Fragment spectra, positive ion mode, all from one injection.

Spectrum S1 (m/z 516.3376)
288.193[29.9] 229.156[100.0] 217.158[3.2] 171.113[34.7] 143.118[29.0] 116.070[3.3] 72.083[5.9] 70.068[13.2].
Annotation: Tentative composition C24H46N5O7+. This spectrum alone may not be enough to confirm it. Estimated probability 0.53. Retention time: 2.8 min.
Peaks:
- 143.118: C7H15N2O+
- 171.113: C8H15N2O2+
- 229.156: C11H21N2O3+
- 288.193: C13H26N3O4+

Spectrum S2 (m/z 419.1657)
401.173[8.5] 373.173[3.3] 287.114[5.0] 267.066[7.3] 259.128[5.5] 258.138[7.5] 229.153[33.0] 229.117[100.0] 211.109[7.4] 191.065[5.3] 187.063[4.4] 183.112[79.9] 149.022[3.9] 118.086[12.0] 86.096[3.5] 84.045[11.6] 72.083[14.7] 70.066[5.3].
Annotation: By mass alone: 118.086 C5H12NO2+, 84.045 C4H6NO+, 70.066 C4H8N+. Retention time: 2.8 min.

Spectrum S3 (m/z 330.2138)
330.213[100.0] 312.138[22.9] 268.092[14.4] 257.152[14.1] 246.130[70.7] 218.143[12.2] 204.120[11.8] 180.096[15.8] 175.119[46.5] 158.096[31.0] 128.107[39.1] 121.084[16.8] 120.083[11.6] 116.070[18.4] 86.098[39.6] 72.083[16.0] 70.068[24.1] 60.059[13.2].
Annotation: The ion is C14H28N5O4+. A better scan would help confirm this. Retention time: 2.8 min.

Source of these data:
Source given for the study: vinegar
Acquired on: Agilent 5977B,  TripleTOF5600
Material: commercial vinegar
Dataset: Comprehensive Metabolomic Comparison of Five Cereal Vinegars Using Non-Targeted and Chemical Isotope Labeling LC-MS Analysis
Tags: GC-MS, LC-MS
